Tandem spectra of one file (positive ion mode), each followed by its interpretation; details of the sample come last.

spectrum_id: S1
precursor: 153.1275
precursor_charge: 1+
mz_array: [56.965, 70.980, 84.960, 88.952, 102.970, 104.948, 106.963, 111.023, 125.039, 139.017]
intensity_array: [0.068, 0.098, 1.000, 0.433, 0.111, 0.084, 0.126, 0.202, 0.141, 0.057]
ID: Ion formula C10H17O+; adduct and structure open. May be an in-source fragment. Much of the strong signal is not assigned to this ion. RT = 8.9 min

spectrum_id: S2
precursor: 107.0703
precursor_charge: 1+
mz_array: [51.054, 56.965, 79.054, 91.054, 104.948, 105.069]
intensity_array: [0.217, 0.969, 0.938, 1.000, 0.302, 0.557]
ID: Ion formula C4H11O3+; adduct and structure open. Much of the strong signal is not assigned to this ion. RT = 8.7 min

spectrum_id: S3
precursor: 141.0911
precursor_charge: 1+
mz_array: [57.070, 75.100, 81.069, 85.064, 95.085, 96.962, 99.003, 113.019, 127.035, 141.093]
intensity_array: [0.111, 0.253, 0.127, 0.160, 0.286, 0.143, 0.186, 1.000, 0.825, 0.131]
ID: Best ion formula, uncertain: C8H13O2+. Much of the strong signal is not assigned to this ion. RT = 8.4 min

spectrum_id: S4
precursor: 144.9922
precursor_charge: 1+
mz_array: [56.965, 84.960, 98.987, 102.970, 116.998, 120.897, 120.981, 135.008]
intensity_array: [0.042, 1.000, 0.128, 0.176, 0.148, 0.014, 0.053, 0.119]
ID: Reads as inorganic or metal-containing ion. RT = 8.2 min

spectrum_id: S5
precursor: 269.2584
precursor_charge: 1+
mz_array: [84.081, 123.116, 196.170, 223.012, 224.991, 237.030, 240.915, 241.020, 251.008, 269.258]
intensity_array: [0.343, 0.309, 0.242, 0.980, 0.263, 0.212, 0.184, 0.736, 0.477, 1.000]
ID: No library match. Formula: undetermined. RT = 9.0 min

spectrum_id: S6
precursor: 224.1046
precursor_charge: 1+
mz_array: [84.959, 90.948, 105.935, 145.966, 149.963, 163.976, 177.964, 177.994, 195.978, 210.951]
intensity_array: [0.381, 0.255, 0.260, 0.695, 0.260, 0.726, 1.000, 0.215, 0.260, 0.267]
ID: Ion formula C10H19KNO2+; adduct and structure open. Another ion of the same compound would help confirm this. Much of the strong signal is not assigned to this ion. RT = 8.7 min

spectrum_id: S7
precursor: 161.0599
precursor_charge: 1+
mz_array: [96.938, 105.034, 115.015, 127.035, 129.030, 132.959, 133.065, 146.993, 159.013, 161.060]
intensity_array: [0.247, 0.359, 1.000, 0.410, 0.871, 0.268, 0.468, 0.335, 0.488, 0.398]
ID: Best ion formula, uncertain: C10H9O2+. Much of the strong signal is not assigned to this ion. RT = 8.1 min

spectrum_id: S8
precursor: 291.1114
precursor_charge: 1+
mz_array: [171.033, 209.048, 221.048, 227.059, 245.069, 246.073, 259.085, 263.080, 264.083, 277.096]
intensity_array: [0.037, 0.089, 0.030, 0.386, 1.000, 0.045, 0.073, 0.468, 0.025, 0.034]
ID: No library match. Formula: undetermined. Losses from the precursor: C2H4 to 263.080, C2H6O to 245.069. RT = 9.0 min

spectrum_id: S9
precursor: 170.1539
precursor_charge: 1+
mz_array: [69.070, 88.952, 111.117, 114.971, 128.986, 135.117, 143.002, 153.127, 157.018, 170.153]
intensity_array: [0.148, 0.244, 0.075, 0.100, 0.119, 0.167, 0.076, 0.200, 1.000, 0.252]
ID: Best ion formula, uncertain: C10H20NO+. Much of the strong signal is not assigned to this ion. RT = 8.8 min

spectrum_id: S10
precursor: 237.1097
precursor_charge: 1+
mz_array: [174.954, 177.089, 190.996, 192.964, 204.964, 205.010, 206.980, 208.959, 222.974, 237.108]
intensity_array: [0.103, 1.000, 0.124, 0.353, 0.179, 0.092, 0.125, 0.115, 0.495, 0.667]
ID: Reads as inorganic or metal-containing ion. A better scan would help confirm this. RT = 8.9 min

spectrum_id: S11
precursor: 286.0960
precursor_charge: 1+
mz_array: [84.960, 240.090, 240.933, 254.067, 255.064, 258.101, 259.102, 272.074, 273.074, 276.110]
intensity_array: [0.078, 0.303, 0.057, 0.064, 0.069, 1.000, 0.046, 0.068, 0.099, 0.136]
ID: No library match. Formula: undetermined. Losses from the precursor: CO to 258.101, CH2O2 to 240.090. RT = 8.5 min

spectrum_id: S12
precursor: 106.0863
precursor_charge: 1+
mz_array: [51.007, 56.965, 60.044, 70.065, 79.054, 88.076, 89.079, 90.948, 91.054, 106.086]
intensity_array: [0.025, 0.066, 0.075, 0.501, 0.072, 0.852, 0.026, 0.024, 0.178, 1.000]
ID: [M+H]+ of C4H11NO2, probably Diethanolamine, OCCNCCO. Class: Organonitrogen compounds. RT = 8.3 min.
Annotated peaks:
  60.044 = C2H6NO+ (loss of C2H6O)
  70.065 = C4H8N+ (loss of 2 H2O)
  88.076 = C4H10NO+ (loss of H2O)
  106.086 = C4H12NO2+ (precursor)
Chance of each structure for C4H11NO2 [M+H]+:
  Diethanolamine, OCCNCCO, p=90%
  other, p=10%

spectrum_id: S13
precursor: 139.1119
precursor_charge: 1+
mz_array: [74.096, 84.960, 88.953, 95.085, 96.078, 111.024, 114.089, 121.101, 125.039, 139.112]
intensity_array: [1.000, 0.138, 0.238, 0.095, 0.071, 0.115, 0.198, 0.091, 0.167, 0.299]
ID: Best ion formula, uncertain: C9H15O+. Much of the strong signal is not assigned to this ion. RT = 8.5 min

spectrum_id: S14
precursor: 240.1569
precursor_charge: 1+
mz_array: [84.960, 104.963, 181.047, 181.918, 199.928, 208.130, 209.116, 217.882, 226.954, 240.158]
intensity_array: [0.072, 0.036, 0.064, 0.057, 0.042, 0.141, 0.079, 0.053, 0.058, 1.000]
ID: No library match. Formula: undetermined. Losses from the precursor: CH4O to 208.130. RT = 8.6 min

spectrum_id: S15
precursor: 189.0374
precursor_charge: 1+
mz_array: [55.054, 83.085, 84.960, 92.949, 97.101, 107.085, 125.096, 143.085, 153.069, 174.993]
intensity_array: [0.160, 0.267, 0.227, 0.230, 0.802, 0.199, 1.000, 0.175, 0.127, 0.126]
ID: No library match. Formula: undetermined. RT = 9.0 min

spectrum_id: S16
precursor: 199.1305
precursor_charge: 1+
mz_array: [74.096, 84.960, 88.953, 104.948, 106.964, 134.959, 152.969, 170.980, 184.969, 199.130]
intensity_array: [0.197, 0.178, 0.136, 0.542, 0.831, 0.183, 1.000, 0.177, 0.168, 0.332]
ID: Reads as inorganic or metal-containing ion. RT = 8.6 min

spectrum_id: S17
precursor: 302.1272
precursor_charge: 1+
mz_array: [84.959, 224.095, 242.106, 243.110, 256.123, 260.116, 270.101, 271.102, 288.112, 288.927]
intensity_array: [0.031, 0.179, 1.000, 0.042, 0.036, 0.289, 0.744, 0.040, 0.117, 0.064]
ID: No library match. Formula: undetermined. Losses from the precursor: CH4O to 270.101, C2H2O to 260.116, C2H4O2 to 242.106. RT = 8.7 min

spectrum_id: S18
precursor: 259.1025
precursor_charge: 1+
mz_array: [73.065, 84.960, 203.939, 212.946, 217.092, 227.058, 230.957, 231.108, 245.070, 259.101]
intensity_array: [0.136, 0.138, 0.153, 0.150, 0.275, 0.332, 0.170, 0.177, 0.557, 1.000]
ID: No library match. Formula: undetermined. Losses from the precursor: CO to 231.108, C2H2O to 217.092. RT = 9.0 min

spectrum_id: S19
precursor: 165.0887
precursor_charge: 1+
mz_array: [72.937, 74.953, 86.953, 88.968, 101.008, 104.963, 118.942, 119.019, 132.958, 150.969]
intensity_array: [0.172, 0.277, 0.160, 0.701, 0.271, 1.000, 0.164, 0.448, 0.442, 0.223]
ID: Reads as inorganic or metal-containing ion. RT = 8.7 min

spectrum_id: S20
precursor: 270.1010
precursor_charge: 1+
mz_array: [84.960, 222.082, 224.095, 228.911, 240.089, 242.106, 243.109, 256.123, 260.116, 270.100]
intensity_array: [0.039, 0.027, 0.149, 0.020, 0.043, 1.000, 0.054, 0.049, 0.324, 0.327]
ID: Likely calcium adduct ion: CaC11H20NO4+. RT = 8.7 min

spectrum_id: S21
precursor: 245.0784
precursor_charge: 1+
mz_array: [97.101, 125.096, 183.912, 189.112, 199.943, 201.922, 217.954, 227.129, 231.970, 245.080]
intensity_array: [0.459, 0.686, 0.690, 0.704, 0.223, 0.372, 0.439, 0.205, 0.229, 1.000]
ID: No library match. Formula: undetermined. RT = 8.6 min

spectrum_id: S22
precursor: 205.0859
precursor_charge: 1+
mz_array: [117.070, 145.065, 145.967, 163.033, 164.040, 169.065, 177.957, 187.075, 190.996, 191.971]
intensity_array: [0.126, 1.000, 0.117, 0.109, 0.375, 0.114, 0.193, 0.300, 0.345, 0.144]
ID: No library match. Formula: undetermined. Losses from the precursor: H2O to 187.075, 2 H2O to 169.065, C2H4O2 to 145.065. RT = 8.7 min

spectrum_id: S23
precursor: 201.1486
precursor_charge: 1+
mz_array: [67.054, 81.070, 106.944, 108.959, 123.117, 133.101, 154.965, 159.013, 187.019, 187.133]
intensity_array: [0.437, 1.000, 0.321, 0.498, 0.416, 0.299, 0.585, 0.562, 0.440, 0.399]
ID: Best ion formula, uncertain: C11H21O3+. RT = 8.7 min.
Annotated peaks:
  67.054 = C5H7+ (loss of C6H14O3)
  81.070 = C6H9+ (loss of C5H12O3)
  123.117 = C9H15+ (loss of C2H6O3)
  133.101 = C10H13+ (loss of CH8O3)
  187.133 = C10H19O3+ (loss of CH2)

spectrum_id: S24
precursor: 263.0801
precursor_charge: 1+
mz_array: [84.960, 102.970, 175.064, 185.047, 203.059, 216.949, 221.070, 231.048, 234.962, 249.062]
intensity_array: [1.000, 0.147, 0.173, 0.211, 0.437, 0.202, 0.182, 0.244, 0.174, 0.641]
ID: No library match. Formula: undetermined. Losses from the precursor: C2H2O to 221.070, C2H4O2 to 203.059. RT = 8.9 min

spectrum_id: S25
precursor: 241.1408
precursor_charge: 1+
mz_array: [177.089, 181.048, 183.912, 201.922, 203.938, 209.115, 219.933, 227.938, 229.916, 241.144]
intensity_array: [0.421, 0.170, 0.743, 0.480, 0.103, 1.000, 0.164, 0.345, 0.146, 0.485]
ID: Reads as inorganic or metal-containing ion. RT = 8.2 min

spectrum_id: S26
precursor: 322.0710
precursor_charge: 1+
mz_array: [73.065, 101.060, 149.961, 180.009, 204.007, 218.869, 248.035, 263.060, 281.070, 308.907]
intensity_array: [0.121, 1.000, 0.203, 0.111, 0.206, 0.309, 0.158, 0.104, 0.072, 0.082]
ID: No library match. Formula: undetermined. RT = 9.0 min

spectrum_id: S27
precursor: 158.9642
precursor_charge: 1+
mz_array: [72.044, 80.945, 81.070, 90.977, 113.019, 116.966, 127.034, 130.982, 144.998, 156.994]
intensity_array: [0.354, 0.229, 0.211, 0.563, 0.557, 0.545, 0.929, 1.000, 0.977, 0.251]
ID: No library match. Formula: undetermined. RT = 8.4 min

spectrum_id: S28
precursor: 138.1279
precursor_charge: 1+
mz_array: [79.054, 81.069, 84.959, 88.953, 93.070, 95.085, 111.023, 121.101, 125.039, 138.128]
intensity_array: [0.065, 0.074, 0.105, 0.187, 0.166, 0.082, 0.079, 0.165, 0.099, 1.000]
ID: Best ion formula, uncertain: C9H16N+. RT = 8.5 min.
Annotated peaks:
  79.054 = C6H7+ (loss of C3H9N)
  81.069 = C6H9+ (loss of C3H7N)
  93.070 = C7H9+ (loss of C2H7N)
  95.085 = C7H11+ (loss of C2H5N)
  121.101 = C9H13+ (loss of NH3)
  138.128 = C9H16N+ (precursor)

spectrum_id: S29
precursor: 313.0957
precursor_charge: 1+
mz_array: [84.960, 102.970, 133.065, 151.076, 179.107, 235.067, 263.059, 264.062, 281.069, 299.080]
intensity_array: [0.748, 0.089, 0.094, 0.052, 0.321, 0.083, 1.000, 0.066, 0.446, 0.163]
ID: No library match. Formula: undetermined. Losses from the precursor: CH4O to 281.069. RT = 8.9 min

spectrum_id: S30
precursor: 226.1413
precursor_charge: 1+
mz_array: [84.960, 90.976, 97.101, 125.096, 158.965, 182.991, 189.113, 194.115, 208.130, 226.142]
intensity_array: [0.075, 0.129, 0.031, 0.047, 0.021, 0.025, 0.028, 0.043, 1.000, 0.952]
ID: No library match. Candidate ion formulas, none certain: C10H21NNaO3+ 0.26. Losses from the precursor: H2O to 208.130. RT = 8.7 min

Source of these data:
Source: Mus musculus
MS platform: Q Exactive HF
Material: pancreatic islets
Project: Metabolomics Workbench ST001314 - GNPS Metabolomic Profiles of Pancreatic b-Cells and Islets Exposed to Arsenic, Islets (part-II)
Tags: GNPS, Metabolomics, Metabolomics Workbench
